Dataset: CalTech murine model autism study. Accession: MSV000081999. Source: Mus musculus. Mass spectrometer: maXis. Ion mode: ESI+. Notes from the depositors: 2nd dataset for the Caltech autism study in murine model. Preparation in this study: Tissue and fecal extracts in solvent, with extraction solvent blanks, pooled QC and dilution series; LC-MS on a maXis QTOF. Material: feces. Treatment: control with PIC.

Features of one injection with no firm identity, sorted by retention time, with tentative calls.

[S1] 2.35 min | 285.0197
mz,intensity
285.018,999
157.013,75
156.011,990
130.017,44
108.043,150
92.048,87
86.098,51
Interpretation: Likely Sulfachloropyridazine, Nc1ccc(S(=O)(=O)Nc2ccc(Cl)nn2)cc1 (C10H9ClN4O2S, [M+H]+). Class: Benzene and substituted derivatives. Confidence 0.88.
Fragment ions: 92.048: C6H6N+ | 108.043: C6H6NO+ | 130.017: C4H5ClN3+ | 156.011: C6H6NO2S+ | 285.018: C10H10ClN4O2S+ precursor
Candidates for C10H9ClN4O2S [M+H]+, with the chance of each: Sulfachloropyridazine, Nc1ccc(S(=O)(=O)Nc2ccc(Cl)nn2)cc1, p=0.88 | Sulfaclozine, Nc1ccc(S(=O)(=O)Nc2cncc(Cl)n2)cc1, p=0.04 | none of these, p=0.08

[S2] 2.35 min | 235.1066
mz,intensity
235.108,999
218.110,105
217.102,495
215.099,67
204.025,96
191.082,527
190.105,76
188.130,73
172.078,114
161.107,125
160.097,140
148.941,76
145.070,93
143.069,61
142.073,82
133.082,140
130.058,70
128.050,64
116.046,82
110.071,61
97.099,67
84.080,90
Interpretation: Precursor loses HF to 215.099, C2H2O3 to 161.107. By mass alone: 160.097 C7H14NO3+, 84.080 C5H10N+. Often a marker: 84.080 (lysine or pipecolate immonium); isomers are possible. No formula scored well. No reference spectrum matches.

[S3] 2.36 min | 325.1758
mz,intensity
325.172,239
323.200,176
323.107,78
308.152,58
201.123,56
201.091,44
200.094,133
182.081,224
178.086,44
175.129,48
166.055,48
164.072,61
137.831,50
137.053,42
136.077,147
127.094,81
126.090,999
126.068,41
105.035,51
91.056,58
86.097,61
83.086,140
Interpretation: Tentative composition C16H25N2O5+. The call may need more than this one scan. Confidence 0.63.
Fragment ions: 83.086: C6H11+ | 86.097: C5H12N+ | 126.090: C7H12NO+ | 178.086: C10H12NO2+ | 182.081: C9H12NO3+ | 201.091: C13H13O2+ | 201.123: C9H17N2O3+ | 325.172: C16H25N2O5+ precursor

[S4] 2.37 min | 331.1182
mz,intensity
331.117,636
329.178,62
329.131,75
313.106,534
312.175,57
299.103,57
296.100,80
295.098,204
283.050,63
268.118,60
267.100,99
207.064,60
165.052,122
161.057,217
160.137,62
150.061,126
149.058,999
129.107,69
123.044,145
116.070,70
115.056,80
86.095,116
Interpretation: Precursor loses 2 H2O to 295.098. Candidate ion formulas, none certain: C19H15N4O2+, score 0.53. The first would be C19H14N4O2 as [M+H]+. Assuming C19H15N4O2+: fragment formulas: 313.106 C19H13N4O+, 295.098 C19H11N4+, 149.058 C9H9O2+, 123.044 C7H7O2+. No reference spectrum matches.

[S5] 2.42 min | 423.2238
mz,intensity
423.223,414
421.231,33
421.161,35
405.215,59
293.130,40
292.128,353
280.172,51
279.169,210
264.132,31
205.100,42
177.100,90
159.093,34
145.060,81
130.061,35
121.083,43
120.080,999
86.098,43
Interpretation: By mass alone: 145.060 C5H9N2O3+, 120.080 C8H10N+. Often a marker: 120.080 (phenylalanine immonium); isomers are possible. Candidate ion formulas, none certain: C21H27N8O2+, score 0.09. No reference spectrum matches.

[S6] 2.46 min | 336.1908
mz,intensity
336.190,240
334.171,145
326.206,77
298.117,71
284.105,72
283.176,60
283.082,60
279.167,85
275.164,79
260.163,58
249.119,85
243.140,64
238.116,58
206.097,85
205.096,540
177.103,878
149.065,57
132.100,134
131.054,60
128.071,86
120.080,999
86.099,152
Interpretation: Likely formula C17H25N3O4 ([M+H]+, ion C17H26N3O4+). A better scan would help confirm this. Confidence 0.77.
Fragment ions: 120.080: C8H10N+ | 205.096: C11H13N2O2+ | 260.163: C16H22NO2+ (CH4N2O2 lost) | 336.190: C17H26N3O4+ precursor
Candidates for C17H25N3O4 [M+H]+, with the chance of each: Gly-Leu-Phe, CC(C)CC(NC(=O)CN)C(=O)NC(Cc1ccccc1)C(=O)O, p=0.15 | Gly-Ile-Phe, CCC(C)C(NC(=O)CN)C(=O)NC(Cc1ccccc1)C(=O)O, p=0.05 | Leu-Gly-Phe, CC(C)CC(N)C(=O)NCC(=O)NC(Cc1ccccc1)C(=O)O, p=0.04 | none of these, p=0.76

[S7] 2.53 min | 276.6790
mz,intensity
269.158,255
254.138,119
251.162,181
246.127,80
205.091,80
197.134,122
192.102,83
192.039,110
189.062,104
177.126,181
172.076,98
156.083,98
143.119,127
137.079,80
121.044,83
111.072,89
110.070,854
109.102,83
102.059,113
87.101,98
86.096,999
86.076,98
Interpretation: No formula scored well. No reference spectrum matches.

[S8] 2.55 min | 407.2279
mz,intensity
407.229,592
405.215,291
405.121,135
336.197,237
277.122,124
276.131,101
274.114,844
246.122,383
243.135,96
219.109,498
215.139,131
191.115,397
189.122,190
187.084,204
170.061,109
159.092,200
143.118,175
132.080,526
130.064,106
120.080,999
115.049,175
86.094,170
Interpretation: By mass alone: 143.118 C7H15N2O+, 132.080 C9H10N+, 120.080 C8H10N+, 115.049 C4H7N2O2+. Often a marker: 120.080 (phenylalanine immonium); isomers are possible. No formula scored well. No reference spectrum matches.

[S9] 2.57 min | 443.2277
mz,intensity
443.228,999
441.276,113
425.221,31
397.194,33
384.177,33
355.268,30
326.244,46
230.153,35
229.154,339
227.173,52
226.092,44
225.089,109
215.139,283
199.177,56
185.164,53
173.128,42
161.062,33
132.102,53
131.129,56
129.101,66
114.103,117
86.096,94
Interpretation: By mass alone: 132.102 C6H14NO2+, 131.129 C5H15N4+, 86.096 C5H12N+. Often a marker: 86.096 (leucine or isoleucine immonium); isomers are possible. No formula scored well. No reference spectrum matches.

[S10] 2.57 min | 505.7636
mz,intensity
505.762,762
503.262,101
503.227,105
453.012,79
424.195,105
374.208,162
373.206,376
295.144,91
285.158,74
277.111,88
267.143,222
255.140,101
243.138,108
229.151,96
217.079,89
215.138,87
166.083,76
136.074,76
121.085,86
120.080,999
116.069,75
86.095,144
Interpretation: By mass alone: 120.080 C8H10N+, 86.095 C5H12N+. Often a marker: 120.080 (phenylalanine immonium); isomers are possible. No formula scored well. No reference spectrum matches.

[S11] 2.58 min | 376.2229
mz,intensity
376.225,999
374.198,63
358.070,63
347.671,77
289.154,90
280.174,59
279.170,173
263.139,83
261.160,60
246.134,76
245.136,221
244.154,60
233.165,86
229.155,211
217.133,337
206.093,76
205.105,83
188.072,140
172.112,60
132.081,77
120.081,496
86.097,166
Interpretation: By mass alone: 120.081 C8H10N+, 86.097 C5H12N+. Often a marker: 120.081 (phenylalanine immonium), 86.097 (leucine or isoleucine immonium); isomers are possible. No formula scored well. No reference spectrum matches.

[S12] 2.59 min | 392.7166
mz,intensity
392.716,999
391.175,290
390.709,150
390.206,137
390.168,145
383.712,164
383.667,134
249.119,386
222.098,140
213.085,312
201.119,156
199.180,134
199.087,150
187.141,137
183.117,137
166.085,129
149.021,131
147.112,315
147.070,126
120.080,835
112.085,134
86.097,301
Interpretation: By mass alone: 147.112 C6H15N2O2+, 120.080 C8H10N+. Often a marker: 120.080 (phenylalanine immonium); isomers are possible. No formula scored well. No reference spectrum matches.

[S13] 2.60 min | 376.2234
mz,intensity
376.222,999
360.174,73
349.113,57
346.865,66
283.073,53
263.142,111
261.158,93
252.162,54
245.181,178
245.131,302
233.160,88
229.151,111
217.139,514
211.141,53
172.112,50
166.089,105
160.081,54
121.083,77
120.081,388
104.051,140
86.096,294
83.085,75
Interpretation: Tentative composition C20H30N3O4+. A better scan would help confirm this.

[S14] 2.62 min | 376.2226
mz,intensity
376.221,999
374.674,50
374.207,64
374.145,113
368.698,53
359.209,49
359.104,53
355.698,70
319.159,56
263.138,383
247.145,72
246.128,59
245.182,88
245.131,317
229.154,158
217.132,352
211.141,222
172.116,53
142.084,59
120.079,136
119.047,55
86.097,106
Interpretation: Tentative composition C20H30N3O4+.

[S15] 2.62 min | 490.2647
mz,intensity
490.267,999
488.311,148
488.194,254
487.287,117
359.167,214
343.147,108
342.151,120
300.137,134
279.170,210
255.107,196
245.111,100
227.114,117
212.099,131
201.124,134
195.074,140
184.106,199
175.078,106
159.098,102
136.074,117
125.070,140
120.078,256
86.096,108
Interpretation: Tentative composition C24H36N5O6+. Confidence 0.57.
Fragment ions: 86.096: C5H12N+ | 125.070: C6H9N2O+ | 136.074: C6H8N4+• | 184.106: C8H14N3O2+ | 195.074: C7H9N5O2+• | 201.124: C12H15N3+• | 255.107: C10H15N4O4+ | 279.170: C15H23N2O3+ | 300.137: C21H18NO+ | 342.151: C14H22N4O6+• | 343.147: C13H21N5O6+• | 490.267: C24H36N5O6+ precursor

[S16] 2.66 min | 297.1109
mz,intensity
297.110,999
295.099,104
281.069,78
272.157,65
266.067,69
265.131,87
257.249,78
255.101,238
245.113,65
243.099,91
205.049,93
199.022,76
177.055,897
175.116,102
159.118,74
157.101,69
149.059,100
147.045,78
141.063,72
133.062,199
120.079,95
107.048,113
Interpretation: Precursor loses C2H2O to 255.101. By mass alone: 157.101 C12H13+. No formula scored well. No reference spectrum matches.

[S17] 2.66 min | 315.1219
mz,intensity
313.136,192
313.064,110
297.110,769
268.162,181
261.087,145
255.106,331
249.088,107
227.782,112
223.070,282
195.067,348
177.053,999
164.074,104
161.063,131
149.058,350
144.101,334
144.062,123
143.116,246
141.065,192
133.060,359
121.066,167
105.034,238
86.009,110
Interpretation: Composition C18H19O5+; not identified further. Much of the strong signal is not assigned to this ion.

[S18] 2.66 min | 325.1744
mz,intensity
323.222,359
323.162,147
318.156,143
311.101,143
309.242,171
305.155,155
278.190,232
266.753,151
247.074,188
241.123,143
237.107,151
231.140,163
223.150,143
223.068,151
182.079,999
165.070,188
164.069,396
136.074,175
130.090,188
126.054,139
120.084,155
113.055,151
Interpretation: Tentative composition C16H25N2O5+. A better scan would help confirm this.

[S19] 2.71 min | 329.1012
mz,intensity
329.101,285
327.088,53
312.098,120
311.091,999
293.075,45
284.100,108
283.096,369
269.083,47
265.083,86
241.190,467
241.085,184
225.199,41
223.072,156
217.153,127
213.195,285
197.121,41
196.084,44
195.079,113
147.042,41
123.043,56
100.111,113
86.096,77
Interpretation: Likely formula C18H16O6 ([M+H]+, ion C18H17O6+).

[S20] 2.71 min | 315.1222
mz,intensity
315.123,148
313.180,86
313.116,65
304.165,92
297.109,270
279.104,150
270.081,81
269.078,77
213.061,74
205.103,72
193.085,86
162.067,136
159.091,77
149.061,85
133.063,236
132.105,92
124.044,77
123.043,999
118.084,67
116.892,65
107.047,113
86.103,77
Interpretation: Likely formula C18H18O5 ([M+H]+, ion C18H19O5+). Confidence 0.82.
Fragment ions: 123.043: C7H7O2+ | 162.067: C10H10O2+• | 193.085: C11H13O3+ | 315.123: C18H19O5+ precursor
Candidates for C18H18O5 [M+H]+, with the chance of each: 6-Hydroxyenterolactone, O=C1OCC(Cc2cccc(O)c2)C1Cc1cc(O)ccc1O, p=0.38 | 5-Hydroxyenterolactone, O=C1OCC(Cc2cccc(O)c2)C1Cc1cc(O)cc(O)c1, p=0.10 | 2'-Hydroxyenterolactone, O=C1OCC(Cc2cccc(O)c2O)C1Cc1cccc(O)c1, p=0.08 | 2-Hydroxyenterolactone, O=C1OCC(Cc2cccc(O)c2)C1Cc1cccc(O)c1O, p=0.07 | 6'-Hydroxyenterolactone, O=C1OCC(Cc2cc(O)ccc2O)C1Cc1cccc(O)c1, p=0.07 | none of these, p=0.30

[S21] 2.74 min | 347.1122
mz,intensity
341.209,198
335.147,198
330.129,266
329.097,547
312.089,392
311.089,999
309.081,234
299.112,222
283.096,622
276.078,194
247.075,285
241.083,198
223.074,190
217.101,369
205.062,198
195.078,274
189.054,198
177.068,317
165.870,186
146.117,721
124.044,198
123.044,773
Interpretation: Tentative composition C18H19O7+. Much of the strong signal is not assigned to this ion.

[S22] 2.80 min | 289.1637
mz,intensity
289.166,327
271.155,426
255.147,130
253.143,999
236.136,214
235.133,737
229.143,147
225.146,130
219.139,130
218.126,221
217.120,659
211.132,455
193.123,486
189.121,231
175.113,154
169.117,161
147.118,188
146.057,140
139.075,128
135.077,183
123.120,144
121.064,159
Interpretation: Likely formula C14H24O6 ([M+H]+, ion C14H25O6+).
